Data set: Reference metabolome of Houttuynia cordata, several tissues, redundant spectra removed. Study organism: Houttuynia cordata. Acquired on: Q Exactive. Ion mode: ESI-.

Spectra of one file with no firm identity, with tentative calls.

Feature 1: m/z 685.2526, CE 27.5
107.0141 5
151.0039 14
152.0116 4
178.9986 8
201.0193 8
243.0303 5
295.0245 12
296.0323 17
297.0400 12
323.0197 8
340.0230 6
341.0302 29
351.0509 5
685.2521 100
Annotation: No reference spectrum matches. Tentative formulas, best first: C32H45O14S- 0.15.

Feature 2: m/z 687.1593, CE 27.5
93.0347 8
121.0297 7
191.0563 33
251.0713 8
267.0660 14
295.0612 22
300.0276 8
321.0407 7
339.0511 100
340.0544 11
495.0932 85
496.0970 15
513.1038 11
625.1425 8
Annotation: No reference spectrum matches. No confident formula. Low-mass fragments fit 93.0347 C6H5O-.

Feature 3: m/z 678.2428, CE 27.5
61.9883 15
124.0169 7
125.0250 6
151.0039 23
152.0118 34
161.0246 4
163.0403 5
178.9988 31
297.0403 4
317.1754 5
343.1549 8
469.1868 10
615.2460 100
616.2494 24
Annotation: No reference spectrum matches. Tentative formulas, best first: C31H41N3O12P- 0.14. Low-mass fragments fit 125.0250 C6H5O3-.

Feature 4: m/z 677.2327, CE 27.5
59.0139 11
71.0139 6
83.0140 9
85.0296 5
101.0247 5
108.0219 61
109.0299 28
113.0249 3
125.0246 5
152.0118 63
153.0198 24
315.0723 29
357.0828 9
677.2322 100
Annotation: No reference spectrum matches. No confident formula. Low-mass fragments fit 125.0246 C6H5O3-, 109.0299 C6H5O2-, 101.0247 C4H5O3-, 85.0296 C4H5O2-, 83.0140 C4H3O2-, 71.0139 C3H3O2-, 59.0139 C2H3O2-.

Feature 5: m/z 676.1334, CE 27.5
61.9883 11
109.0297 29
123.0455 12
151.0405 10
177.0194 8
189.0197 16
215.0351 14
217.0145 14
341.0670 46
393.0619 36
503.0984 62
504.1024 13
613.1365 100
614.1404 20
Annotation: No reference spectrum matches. No confident formula. Low-mass fragments fit 123.0455 C7H7O2-, 109.0297 C6H5O2-.

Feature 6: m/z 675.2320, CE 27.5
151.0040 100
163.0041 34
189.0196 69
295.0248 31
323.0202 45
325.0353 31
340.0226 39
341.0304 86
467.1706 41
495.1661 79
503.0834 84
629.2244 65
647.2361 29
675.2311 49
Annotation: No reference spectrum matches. No confident formula.

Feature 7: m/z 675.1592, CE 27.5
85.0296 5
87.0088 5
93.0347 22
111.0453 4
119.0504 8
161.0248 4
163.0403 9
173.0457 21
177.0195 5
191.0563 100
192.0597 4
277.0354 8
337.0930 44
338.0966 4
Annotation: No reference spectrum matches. Tentative formulas, best first: C28H35O17S- 0.74. The first would be C28H36O17S as [M-H]-. Assuming C28H35O17S-: fragments: 337.0930 C16H17O8-, 277.0354 C13H9O7-, 191.0563 C7H11O6-, 177.0195 C9H5O4-, 173.0457 C7H9O5-, 163.0403 C9H7O3-, 119.0504 C8H7O-, 111.0453 C6H7O2-, 93.0347 C6H5O-, 87.0088 C3H3O3-, 85.0296 C4H5O2-.

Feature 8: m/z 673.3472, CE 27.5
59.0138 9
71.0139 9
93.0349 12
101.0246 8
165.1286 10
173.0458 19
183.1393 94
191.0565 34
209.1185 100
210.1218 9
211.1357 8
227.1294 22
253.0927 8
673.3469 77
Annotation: A weak lead: MGDG 24:4;O4, C33H54O14, [M-H]-. Estimated probability 0.54.
Annotated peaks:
673.3469 precursor
253.0927 C9H17O8-
227.1294 C12H19O4-
209.1185 C12H17O3-
191.0565 C7H11O6-
183.1393 C11H19O2-
173.0458 C7H9O5-
165.1286 C11H17O-
101.0246 C4H5O3-
93.0349 C6H5O-
71.0139 C3H3O2-
59.0138 C2H3O2-

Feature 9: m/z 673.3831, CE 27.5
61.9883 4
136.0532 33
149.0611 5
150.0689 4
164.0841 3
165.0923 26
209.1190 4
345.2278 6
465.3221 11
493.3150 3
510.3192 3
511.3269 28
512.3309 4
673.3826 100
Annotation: Ion formula probably C34H57O13-. Estimated probability 0.56.
Annotated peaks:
673.3826 precursor
511.3269 C28H47O8-
465.3221 C27H45O6-
345.2278 C18H33O6-
209.1190 C12H17O3-
165.0923 C10H13O2-
150.0689 C9H10O2-•
149.0611 C9H9O2-
136.0532 C8H8O2-•

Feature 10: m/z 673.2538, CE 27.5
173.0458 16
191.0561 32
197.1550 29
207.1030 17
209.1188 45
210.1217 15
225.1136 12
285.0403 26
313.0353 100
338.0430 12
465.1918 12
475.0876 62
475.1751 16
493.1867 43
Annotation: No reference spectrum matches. No confident formula. Low-mass fragments fit 173.0458 C7H9O5-.

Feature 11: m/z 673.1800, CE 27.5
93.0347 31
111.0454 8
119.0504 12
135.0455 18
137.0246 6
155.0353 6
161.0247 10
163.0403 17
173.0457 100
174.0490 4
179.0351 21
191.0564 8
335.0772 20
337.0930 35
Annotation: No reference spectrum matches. No confident formula. Low-mass fragments fit 155.0353 C7H7O4-, 111.0454 C6H7O2-, 93.0347 C6H5O-.

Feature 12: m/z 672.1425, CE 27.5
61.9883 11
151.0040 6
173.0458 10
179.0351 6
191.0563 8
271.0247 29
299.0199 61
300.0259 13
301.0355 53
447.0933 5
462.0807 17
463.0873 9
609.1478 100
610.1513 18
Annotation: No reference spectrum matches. No confident formula. Low-mass fragments fit 173.0458 C7H9O5-.

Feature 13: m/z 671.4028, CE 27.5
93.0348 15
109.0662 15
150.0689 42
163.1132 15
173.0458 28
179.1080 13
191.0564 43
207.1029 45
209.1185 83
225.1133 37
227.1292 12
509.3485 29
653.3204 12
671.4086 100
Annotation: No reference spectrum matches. Tentative formulas, best first: C35H59O12- 0.20. Low-mass fragments fit 173.0458 C7H9O5-, 163.1132 C11H15O-, 109.0662 C7H9O-, 93.0348 C6H5O-.

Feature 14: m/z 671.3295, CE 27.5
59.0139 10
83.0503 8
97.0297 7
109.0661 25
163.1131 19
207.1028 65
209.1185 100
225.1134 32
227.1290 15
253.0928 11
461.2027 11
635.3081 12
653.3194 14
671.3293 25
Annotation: Ion C33H51O14-, likely [M-H]- of C33H52O14; structure open. Estimated probability 0.81.
Annotated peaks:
671.3293 precursor
653.3194 C33H49O13- (loss of H2O)
635.3081 C33H47O12- (loss of 2 H2O)
461.2027 C21H33O11-
253.0928 C9H17O8-
227.1290 C12H19O4-
225.1134 C12H17O4-
209.1185 C12H17O3-
207.1028 C12H15O3-
163.1131 C11H15O-
109.0661 C7H9O-
97.0297 C5H5O2-
83.0503 C5H7O-
59.0139 C2H3O2-

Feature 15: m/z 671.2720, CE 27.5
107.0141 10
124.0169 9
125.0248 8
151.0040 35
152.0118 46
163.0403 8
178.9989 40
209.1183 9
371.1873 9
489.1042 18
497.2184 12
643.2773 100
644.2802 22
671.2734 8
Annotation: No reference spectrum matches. Tentative formulas, best first: C35H43O13- 0.18. Losses from the precursor: CO to 643.2773. Low-mass fragments fit 125.0248 C6H5O3-.

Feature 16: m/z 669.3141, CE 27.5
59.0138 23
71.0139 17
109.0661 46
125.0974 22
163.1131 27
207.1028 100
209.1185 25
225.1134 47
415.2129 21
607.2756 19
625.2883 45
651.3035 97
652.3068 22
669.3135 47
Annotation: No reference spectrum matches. Tentative formulas, best first: C33H49O14- 0.74. The first would be C33H50O14 as [M-H]-. Assuming C33H49O14-: peaks explained: 651.3035 C33H47O13-, 625.2883 C31H45O13-, 607.2756 C31H43O12-, 415.2129 C24H31O6-, 225.1134 C12H17O4-, 209.1185 C12H17O3-, 207.1028 C12H15O3-, 163.1131 C11H15O-, 125.0974 C8H13O-, 109.0661 C7H9O-, 71.0139 C3H3O2-, 59.0138 C2H3O2-. Losses from the precursor: H2O to 651.3035.

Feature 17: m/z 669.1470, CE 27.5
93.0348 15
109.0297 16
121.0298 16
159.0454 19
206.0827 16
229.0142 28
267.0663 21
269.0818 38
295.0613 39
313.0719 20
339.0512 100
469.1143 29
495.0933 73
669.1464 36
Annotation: [M-H]- of C32H30O16; a weak lead is O=C(O)C1=CC(O)C(O)C(OC(=O)C2=Cc3cc(O)c(O)cc3C(c3ccc(O)c(O)c3)C2C(=O)OC2CC(C(=O)O)=CC(O)C2O)C1 or something close to it. Estimated probability 0.50.
Candidates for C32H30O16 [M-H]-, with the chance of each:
O=C(O)C1=CC(O)C(O)C(OC(=O)C2=Cc3cc(O)c(O)cc3C(c3ccc(O)c(O)c3)C2C(=O)OC2CC(C(=O)O)=CC(O)C2O)C1: 35%
none of these: 65%
Annotated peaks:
669.1464 precursor
495.0933 C25H19O11-
469.1143 C24H21O10-
339.0512 C18H11O7-
313.0719 C17H13O6-
295.0613 C17H11O5-
269.0818 C16H13O4-
267.0663 C16H11O4-
159.0454 C10H7O2-
121.0298 C7H5O2-
109.0297 C6H5O2-
93.0348 C6H5O-

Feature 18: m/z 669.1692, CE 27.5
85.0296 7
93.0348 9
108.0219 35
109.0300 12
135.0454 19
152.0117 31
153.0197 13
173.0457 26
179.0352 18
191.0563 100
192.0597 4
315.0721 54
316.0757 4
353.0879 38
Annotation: Ion formula probably C29H33O18-. Estimated probability 0.83.
Annotated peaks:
353.0879 C16H17O9-
315.0721 C13H15O9-
191.0563 C7H11O6-
179.0352 C9H7O4-
173.0457 C7H9O5-
153.0197 C7H5O4-
152.0117 C7H4O4-•
135.0454 C8H7O2-
109.0300 C6H5O2-
108.0219 C6H4O2-•
93.0348 C6H5O-
85.0296 C4H5O2-

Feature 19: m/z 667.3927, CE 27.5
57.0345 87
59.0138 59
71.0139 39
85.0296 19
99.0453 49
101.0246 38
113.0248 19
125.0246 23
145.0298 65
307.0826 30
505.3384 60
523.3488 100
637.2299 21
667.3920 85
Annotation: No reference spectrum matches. No confident formula. Low-mass fragments fit 125.0246 C6H5O3-, 113.0248 C5H5O3-, 101.0246 C4H5O3-, 99.0453 C5H7O2-, 85.0296 C4H5O2-, 71.0139 C3H3O2-, 59.0138 C2H3O2-, 57.0345 C3H5O-.

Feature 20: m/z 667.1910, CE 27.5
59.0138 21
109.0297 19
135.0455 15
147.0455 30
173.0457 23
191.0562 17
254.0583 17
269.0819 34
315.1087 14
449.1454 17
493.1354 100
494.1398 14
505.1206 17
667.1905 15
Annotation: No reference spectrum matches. No confident formula. Low-mass fragments fit 109.0297 C6H5O2-, 59.0138 C2H3O2-.

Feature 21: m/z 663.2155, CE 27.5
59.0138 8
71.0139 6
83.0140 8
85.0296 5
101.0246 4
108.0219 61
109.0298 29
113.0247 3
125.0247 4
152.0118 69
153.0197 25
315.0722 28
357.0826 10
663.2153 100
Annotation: Ion formula probably C28H39O18-. Estimated probability 0.51.
Annotated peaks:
663.2153 precursor
357.0826 C15H17O10-
315.0722 C13H15O9-
153.0197 C7H5O4-
152.0118 C7H4O4-•
125.0247 C6H5O3-
113.0247 C5H5O3-
109.0298 C6H5O2-
108.0219 C6H4O2-•
101.0246 C4H5O3-
85.0296 C4H5O2-
83.0140 C4H3O2-
71.0139 C3H3O2-
59.0138 C2H3O2-

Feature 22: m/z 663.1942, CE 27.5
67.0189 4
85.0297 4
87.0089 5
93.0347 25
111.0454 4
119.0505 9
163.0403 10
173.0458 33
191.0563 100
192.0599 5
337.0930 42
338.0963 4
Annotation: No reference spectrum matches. Tentative formulas, best first: C31H35O16- 0.55. The first would be C31H36O16 as [M-H]-. Assuming C31H35O16-: fragments: 337.0930 C16H17O8-, 191.0563 C7H11O6-, 173.0458 C7H9O5-, 163.0403 C9H7O3-, 119.0505 C8H7O-, 111.0454 C6H7O2-, 93.0347 C6H5O-, 87.0089 C3H3O3-.

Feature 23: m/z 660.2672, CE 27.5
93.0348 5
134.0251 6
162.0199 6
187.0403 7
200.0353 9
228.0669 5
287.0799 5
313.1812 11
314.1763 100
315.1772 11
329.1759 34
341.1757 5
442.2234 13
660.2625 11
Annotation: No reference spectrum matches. No confident formula.

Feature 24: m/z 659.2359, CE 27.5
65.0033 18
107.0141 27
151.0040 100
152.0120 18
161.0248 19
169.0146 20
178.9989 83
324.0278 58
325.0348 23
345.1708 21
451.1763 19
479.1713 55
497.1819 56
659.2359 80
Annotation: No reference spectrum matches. Tentative formulas, best first: C33H39O14- 0.25.

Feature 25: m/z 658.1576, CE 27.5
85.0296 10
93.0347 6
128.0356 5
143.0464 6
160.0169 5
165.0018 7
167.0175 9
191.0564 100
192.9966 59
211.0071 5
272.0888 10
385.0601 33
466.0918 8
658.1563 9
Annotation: Ion formula probably C26H32N3O15S-. Estimated probability 0.66.
Candidates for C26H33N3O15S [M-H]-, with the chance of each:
NC(CCC(=O)NC(CSc1cc(C=CC(=O)OC2CC(O)(C(=O)O)CC(O)C2O)cc(O)c1O)C(=O)NCC(=O)O)C(=O)O (in silico): 10%
NC(CCC(=O)NC(CSc1c(C=CC(=O)OC2CC(O)(C(=O)O)CC(O)C2O)ccc(O)c1O)C(=O)NCC(=O)O)C(=O)O (in silico): 6%
none of these: 84%
Annotated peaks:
658.1563 precursor
466.0918 C19H20N3O9S-
385.0601 C16H17O9S-
272.0888 C10H14N3O6-
211.0071 C9H7O4S-
192.9966 C9H5O3S-
191.0564 C7H11O6-
167.0175 C8H7O2S-
165.0018 C8H5O2S-
143.0464 C5H7N2O3-
128.0356 C5H6NO3-
93.0347 C6H5O-
85.0296 C4H5O2-

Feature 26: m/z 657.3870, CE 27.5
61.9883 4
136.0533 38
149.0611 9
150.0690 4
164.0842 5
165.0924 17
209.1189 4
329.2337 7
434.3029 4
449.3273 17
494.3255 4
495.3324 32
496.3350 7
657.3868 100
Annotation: Ion C34H57O12-, likely [M-H]- of C34H58O12; structure open. Estimated probability 0.75.
Annotated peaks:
657.3868 precursor
495.3324 C28H47O7-
449.3273 C27H45O5-
329.2337 C18H33O5-
209.1189 C12H17O3-
165.0924 C10H13O2-
164.0842 C10H12O2-•
149.0611 C9H9O2-
136.0533 C8H8O2-•

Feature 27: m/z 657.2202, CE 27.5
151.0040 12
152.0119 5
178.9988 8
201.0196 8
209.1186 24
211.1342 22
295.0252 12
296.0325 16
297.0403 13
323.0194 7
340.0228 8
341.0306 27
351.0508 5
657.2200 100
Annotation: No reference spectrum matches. Tentative formulas, best first: C33H37O14- 0.26.

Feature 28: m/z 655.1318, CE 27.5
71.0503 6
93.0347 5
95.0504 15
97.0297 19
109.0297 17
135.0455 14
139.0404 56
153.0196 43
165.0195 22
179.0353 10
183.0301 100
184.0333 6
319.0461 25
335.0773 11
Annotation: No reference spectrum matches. Tentative formulas, best first: C19H31N2O23- 0.48; C31H27O16- 0.36. Low-mass fragments fit 139.0404 C7H7O3-, 109.0297 C6H5O2-, 97.0297 C5H5O2-, 95.0504 C6H7O-, 71.0503 C4H7O-.

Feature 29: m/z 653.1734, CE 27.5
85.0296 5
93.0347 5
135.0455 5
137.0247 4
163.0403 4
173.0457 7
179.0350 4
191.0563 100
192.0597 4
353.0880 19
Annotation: Ion C29H33O17-, likely [M-H]- of C29H34O17; structure open. Estimated probability 0.74.
Annotated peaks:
353.0880 C16H17O9-
191.0563 C7H11O6-
173.0457 C7H9O5-
135.0455 C8H7O2-
93.0347 C6H5O-
85.0296 C4H5O2-
